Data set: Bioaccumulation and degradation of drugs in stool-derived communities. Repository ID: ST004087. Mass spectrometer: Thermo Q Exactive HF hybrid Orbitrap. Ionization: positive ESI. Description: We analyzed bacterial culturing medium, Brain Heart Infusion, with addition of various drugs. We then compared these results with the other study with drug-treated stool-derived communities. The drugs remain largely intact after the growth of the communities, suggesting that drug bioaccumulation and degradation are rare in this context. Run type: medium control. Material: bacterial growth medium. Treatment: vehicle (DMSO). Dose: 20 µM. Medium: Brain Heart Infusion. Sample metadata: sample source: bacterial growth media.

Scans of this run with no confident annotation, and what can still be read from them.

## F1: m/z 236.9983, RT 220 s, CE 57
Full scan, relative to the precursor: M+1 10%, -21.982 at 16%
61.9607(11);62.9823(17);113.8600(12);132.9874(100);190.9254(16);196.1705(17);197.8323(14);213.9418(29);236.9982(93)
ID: Likely inorganic or metal-containing ion.

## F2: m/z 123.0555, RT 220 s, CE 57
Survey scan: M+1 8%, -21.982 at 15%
80.0499(49) <C5H6N+ (HNCO lost)>;96.0448(23) <C5H6NO+ (HCN lost)>;123.0555(100) <precursor>
ID: [M+H]+ of C6H6N2O, probably Nicotinamide, NC(=O)c1cccnc1.
Structure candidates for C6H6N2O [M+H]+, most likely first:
- Nicotinamide, NC(=O)c1cccnc1: 88%
- Isonicotinamide, NC(=O)c1ccncc1: 8%
- not listed: 4%

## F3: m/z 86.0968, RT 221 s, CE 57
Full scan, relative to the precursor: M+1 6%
56.0501(4) <C3H6N+ (C2H6 lost)>;57.0579(12);58.0657(3) <C3H8N+ (C2H4 lost)>;68.0500(3);69.0340(20);69.0705(31) <C5H9+ (NH3 lost)>;70.0415(2);86.0968(100) <precursor>
ID: Ion C5H12N+, likely [M+H]+ of C5H11N; structure open.
Structure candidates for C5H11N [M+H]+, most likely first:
- pentan-2-imine, CCCC(C)=N: 15%
- Piperidine, C1CCNCC1: 10%
- not listed: 75%
